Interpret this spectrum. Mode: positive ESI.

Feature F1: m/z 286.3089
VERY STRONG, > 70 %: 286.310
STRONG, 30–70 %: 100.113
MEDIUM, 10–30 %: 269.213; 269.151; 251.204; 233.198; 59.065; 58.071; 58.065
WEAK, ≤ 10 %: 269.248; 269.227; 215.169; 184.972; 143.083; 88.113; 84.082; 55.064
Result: By mass alone: 84.082 C5H10N+, 58.065 C3H8N+. Formula: undetermined. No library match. Eluted at 183 s.

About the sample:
Organism or sample type: Homo sapiens
Sample metadata: method: reversed-phase LC-MS, positive mode, QTOF; clinical group: scleroderma, high risk, borderline pulmonary pressures; material: plasma; treatment: rest
Data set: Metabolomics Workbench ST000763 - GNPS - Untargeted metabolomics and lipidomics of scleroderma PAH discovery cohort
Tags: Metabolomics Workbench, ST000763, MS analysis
